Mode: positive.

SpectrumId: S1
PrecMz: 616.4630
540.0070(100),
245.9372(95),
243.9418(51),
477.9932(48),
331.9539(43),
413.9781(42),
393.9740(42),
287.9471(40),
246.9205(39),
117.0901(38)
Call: Ion formula C30H66NO11+; adduct and structure open. A better scan would help confirm this. Much of the strong signal is not assigned to this ion. Retention time: 292 s.

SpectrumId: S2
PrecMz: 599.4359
117.0900(100) C6H13O2+,
175.1318(73) C9H19O3+,
233.1783(45),
599.4364(32) precursor,
89.0593(28) C4H9O2+,
133.0866(20) C6H13O3+,
504.3028(14),
415.2628(14),
144.0782(13),
146.0928(12)
Call: Tentatively PPG (10), CC(O)COC(C)COC(C)COC(C)COC(C)COC(C)COC(C)COC(C)COC(C)COC(C)CO (C30H62O11, [M+H]+). Retention time: 293 s.
Possible structures for C30H62O11 [M+H]+ (probability): PPG (10), CC(O)COC(C)COC(C)COC(C)COC(C)COC(C)COC(C)COC(C)COC(C)COC(C)CO 0.51 | CC(O)COC(C)COC(C)COC(C)COC(C)COCC(C)OCC(C)OCC(C)OCC(C)OCC(C)O 0.17 | other 0.32

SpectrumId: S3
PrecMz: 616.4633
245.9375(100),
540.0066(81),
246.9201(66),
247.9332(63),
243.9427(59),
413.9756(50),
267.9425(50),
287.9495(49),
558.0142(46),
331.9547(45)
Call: Tentative composition C30H66NO11+. A better scan would help confirm this. Much of the strong signal is not assigned to this ion. Retention time: 293 s.

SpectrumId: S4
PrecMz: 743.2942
299.1403(100) C17H19N2O3+,
457.1568(37),
743.3001(21) precursor,
300.1385(20),
461.1947(19),
257.1357(13) C8H21N2O7+,
458.1620(13),
241.1346(12) C15H17N2O+,
227.1154(10),
462.1937(10)
Call: Tentative composition C39H43N4O11+. A better scan would help confirm this. Retention time: 293 s.

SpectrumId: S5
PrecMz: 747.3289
299.1400(100) C17H19N2O3+,
461.1886(20),
300.1402(18),
462.1870(9) C22H28N3O8+,
457.1586(8),
585.2627(7),
458.1600(5) C27H24NO6+,
133.0868(5),
744.3032(5),
301.1367(4) C8H21N4O8+
Call: Tentative composition C39H47N4O11+. A better scan would help confirm this. Retention time: 294 s.
Possible structures for C39H46N4O11 [M+H]+ (probability): C=CC1=C(C)C(=Cc2[nH]c(Cc3[nH]c(C=C4NC(=O)C(C)=C4C=C)c(C)c3CCC(=O)OCC3OC(O)C(O)C(O)C3O)c(CCC(=O)O)c2C)NC1=O 0.25 | C=CC1=C(C)C(=Cc2[nH]c(Cc3[nH]c(C=C4NC(=O)C(C)=C4C=C)c(C)c3CCC(=O)O)c(CCC(=O)OC3OC(CO)C(O)C(O)C3O)c2C)NC1=O 0.05 | other 0.70

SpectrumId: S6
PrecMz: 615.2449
615.2465(100) precursor,
299.1408(84),
133.0869(17),
300.1430(11),
301.1306(10),
89.0618(10),
225.1065(10) C7H17N2O6+,
245.9361(9),
273.1211(9),
219.1265(8)
Call: Tentative composition C33H35N4O8+. Retention time: 294 s.

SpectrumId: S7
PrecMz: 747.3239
299.1393(100) C17H19N2O3+,
300.1423(36),
461.1918(36),
462.1964(15),
585.2626(13),
271.1512(8) C9H23N2O7+,
644.0079(6),
457.1692(6),
744.2828(5),
177.1092(4)
Call: Tentative composition C39H47N4O11+. Class: Tetrapyrroles and derivatives. Retention time: 295 s.
Possible structures for C39H46N4O11 [M+H]+ (probability): C=CC1=C(C)C(=Cc2[nH]c(Cc3[nH]c(C=C4NC(=O)C(C)=C4C=C)c(C)c3CCC(=O)OCC3OC(O)C(O)C(O)C3O)c(CCC(=O)O)c2C)NC1=O 0.39 | C=CC1=C(C)C(=Cc2[nH]c(Cc3[nH]c(C=C4NC(=O)C(C)=C4C=C)c(C)c3CCC(=O)O)c(CCC(=O)OC3OC(CO)C(O)C(O)C3O)c2C)NC1=O 0.19 | other 0.42

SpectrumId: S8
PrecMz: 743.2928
299.1403(100) C17H19N2O3+,
461.1959(21),
457.1579(18),
743.2846(14) precursor,
287.1401(7) C16H19N2O3+,
241.1265(6),
458.1559(6) C22H24N3O8+,
585.2820(6),
257.1221(6) C9H21O8+,
255.1529(5)
Call: Tentative composition C39H43N4O11+. A better scan would help confirm this. Retention time: 295 s.

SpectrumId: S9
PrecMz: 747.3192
299.1402(100) C17H19N2O3+,
461.1901(56),
462.1982(24) C20H32NO11+,
300.1402(11),
744.2919(10),
241.1355(8) C15H17N2O+,
301.1437(8),
457.1659(7) C28H25O6+,
585.2657(7) C32H41O10+,
744.3546(5)
Call: Tentatively C=CC1=C(C)C(=Cc2[nH]c(Cc3[nH]c(C=C4NC(=O)C(C)=C4C=C)c(C)c3CCC(=O)OCC3OC(O)C(O)C(O)C3O)c(CCC(=O)O)c2C)NC1=O or a related isomer (C39H46N4O11, [M+H]+). Retention time: 295 s.
Possible structures for C39H46N4O11 [M+H]+ (probability): C=CC1=C(C)C(=Cc2[nH]c(Cc3[nH]c(C=C4NC(=O)C(C)=C4C=C)c(C)c3CCC(=O)OCC3OC(O)C(O)C(O)C3O)c(CCC(=O)O)c2C)NC1=O 0.08 | C=CC1=C(C)C(=Cc2[nH]c(Cc3[nH]c(C=C4NC(=O)C(C)=C4C=C)c(C)c3CCC(=O)O)c(CCC(=O)OC3OC(CO)C(O)C(O)C3O)c2C)NC1=O 0.08 | C=CC1=C(C)C(=Cc2[nH]c(Cc3[nH]c(C=C4NC(=O)C(C)=C4C=C)c(C)c3CCC(=O)O)c(CCC(=O)OC3C(O)OC(CO)C(O)C3O)c2C)NC1=O (in silico) 0.03 | other 0.81

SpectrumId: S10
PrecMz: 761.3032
475.1711(100),
299.1397(71) C17H19N2O3+,
476.1750(26),
241.1349(23) C15H17N2O+,
583.2494(16),
457.1665(10) C28H25O6+,
759.2883(9),
584.2600(9),
242.1394(8),
239.1191(7) C15H15N2O+
Call: Likely formula C39H44N4O12 ([M+H]+, ion C39H45N4O12+). Retention time: 295 s.
Possible structures for C39H44N4O12 [M+H]+ (probability): Bilirubin glucuronide, C=CC1=C(C)C(=Cc2[nH]c(Cc3[nH]c(C=C4NC(=O)C(C)=C4C=C)c(C)c3CCC(=O)O)c(CCC(=O)OC3OC(C(=O)O)C(O)C(O)C3O)c2C)NC1=O 0.25 | mono(glucosyluronic acid)bilirubin, C=CC1=C(C)C(=Cc2[nH]c(Cc3[nH]c(C=C4NC(=O)C(C)=C4C=C)c(C)c3CCC(=O)OC3OC(C(=O)O)C(O)C(O)C3O)c(CCC(=O)O)c2C)NC1=O 0.21 | C=CC1=C(C)C(=Cc2[nH]c(Cc3[nH]c(C=C4NC(=O)C(C)=C4C=C)c(C)c3CCC(=O)O)c(CCC(=O)OC3C(O)OC(C(=O)O)C(O)C3O)c2C)NC1=O 0.06 | other 0.48

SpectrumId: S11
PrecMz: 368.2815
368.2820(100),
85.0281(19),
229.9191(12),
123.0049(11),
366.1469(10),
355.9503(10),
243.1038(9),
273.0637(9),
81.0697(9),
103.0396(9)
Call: Ion formula C21H38NO4+; adduct and structure open. A better scan would help confirm this. Retention time: 296 s.

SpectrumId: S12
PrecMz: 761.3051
475.1701(100),
299.1393(47) C17H19N2O3+,
476.1752(23),
241.1325(13) C15H17N2O+,
300.1409(10),
759.2825(9),
477.1727(9),
584.2571(7),
761.2990(6) precursor,
457.1594(5)
Call: Tentatively C=CC1=C(C)C(=Cc2[nH]c(Cc3[nH]c(C=C4NC(=O)C(C)=C4C=C)c(C)c3CCC(=O)O)c(CCC(=O)OC3C(O)OC(C(=O)O)C(O)C3O)c2C)NC1=O or a related isomer (C39H44N4O12, [M+H]+). Retention time: 296 s.
Possible structures for C39H44N4O12 [M+H]+ (probability): Bilirubin glucuronide, C=CC1=C(C)C(=Cc2[nH]c(Cc3[nH]c(C=C4NC(=O)C(C)=C4C=C)c(C)c3CCC(=O)O)c(CCC(=O)OC3OC(C(=O)O)C(O)C(O)C3O)c2C)NC1=O 0.22 | mono(glucosyluronic acid)bilirubin, C=CC1=C(C)C(=Cc2[nH]c(Cc3[nH]c(C=C4NC(=O)C(C)=C4C=C)c(C)c3CCC(=O)OC3OC(C(=O)O)C(O)C(O)C3O)c(CCC(=O)O)c2C)NC1=O 0.13 | C=CC1=C(C)C(=Cc2[nH]c(Cc3[nH]c(C=C4NC(=O)C(C)=C4C=C)c(C)c3CCC(=O)O)c(CCC(=O)OC3C(O)OC(C(=O)O)C(O)C3O)c2C)NC1=O 0.12 | C=CC1=C(C)C(=Cc2[nH]c(Cc3[nH]c(C=C4NC(=O)C(C)=C4C=C)c(C)c3CCC(=O)OC3C(O)C(O)OC(C(=O)O)C3O)c(CCC(=O)O)c2C)NC1=O 0.04 | C=CC1=C(C)C(=Cc2[nH]c(Cc3[nH]c(C=C4NC(=O)C(C)=C4C=C)c(C)c3CCC(=O)O)c(CCC(=O)OC3C(O)C(O)OC(C(=O)O)C3O)c2C)NC1=O 0.03 | other 0.46

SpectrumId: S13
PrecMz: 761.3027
475.1718(100),
299.1388(41) C17H19N2O3+,
476.1743(31),
761.3026(16) precursor,
300.1382(9),
241.1367(9),
583.2506(7),
759.2812(6),
457.1631(6),
297.1307(5) C10H21N2O8+
Call: Tentatively C=CC1=C(C)C(=Cc2[nH]c(Cc3[nH]c(C=C4NC(=O)C(C)=C4C=C)c(C)c3CCC(=O)O)c(CCC(=O)OC3C(O)OC(C(=O)O)C(O)C3O)c2C)NC1=O or a related isomer (C39H44N4O12, [M+H]+). Class: Tetrapyrroles and derivatives. Retention time: 297 s.
Possible structures for C39H44N4O12 [M+H]+ (probability): Bilirubin glucuronide, C=CC1=C(C)C(=Cc2[nH]c(Cc3[nH]c(C=C4NC(=O)C(C)=C4C=C)c(C)c3CCC(=O)O)c(CCC(=O)OC3OC(C(=O)O)C(O)C(O)C3O)c2C)NC1=O 0.22 | mono(glucosyluronic acid)bilirubin, C=CC1=C(C)C(=Cc2[nH]c(Cc3[nH]c(C=C4NC(=O)C(C)=C4C=C)c(C)c3CCC(=O)OC3OC(C(=O)O)C(O)C(O)C3O)c(CCC(=O)O)c2C)NC1=O 0.13 | C=CC1=C(C)C(=Cc2[nH]c(Cc3[nH]c(C=C4NC(=O)C(C)=C4C=C)c(C)c3CCC(=O)O)c(CCC(=O)OC3C(O)OC(C(=O)O)C(O)C3O)c2C)NC1=O 0.12 | C=CC1=C(C)C(=Cc2[nH]c(Cc3[nH]c(C=C4NC(=O)C(C)=C4C=C)c(C)c3CCC(=O)OC3C(O)C(O)OC(C(=O)O)C3O)c(CCC(=O)O)c2C)NC1=O 0.04 | C=CC1=C(C)C(=Cc2[nH]c(Cc3[nH]c(C=C4NC(=O)C(C)=C4C=C)c(C)c3CCC(=O)O)c(CCC(=O)OC3C(O)C(O)OC(C(=O)O)C3O)c2C)NC1=O 0.03 | other 0.46

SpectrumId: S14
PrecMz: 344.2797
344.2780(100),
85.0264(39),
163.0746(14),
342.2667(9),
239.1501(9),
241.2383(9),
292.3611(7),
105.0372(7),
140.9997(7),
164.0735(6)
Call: Tentative composition C19H38NO4+. Retention time: 298 s.

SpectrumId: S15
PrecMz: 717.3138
299.1379(100) C17H19N2O3+,
431.1822(25),
300.1493(22) C20H18N3+,
585.2736(10) C33H37N4O6+,
227.1165(6) C14H15N2O+,
239.1232(6) C8H19N2O6+,
271.1453(6) C16H19N2O2+,
432.1931(5),
331.2006(4) C19H27N2O3+,
586.2673(4)
Call: Tentative composition C38H45N4O10+. A better scan would help confirm this. Retention time: 298 s.
Possible structures for C38H44N4O10 [M+H]+ (probability): C=CC1=C(C)C(=Cc2[nH]c(Cc3[nH]c(C=C4NC(=O)C(C)=C4C=C)c(C)c3CCC(=O)O)c(CCC(=O)OC3OCC(O)C(O)C3O)c2C)NC1=O 0.25 | other 0.75

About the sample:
Source: Homo sapiens
Instrument: impact
Study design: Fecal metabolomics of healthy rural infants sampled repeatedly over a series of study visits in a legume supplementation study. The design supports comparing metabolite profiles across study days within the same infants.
Extract: ethanol-water (9:1)
Material: feces
Clinical group: healthy
Method: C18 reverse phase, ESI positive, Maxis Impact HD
Time: day 2
Study: Malawi Legume Study
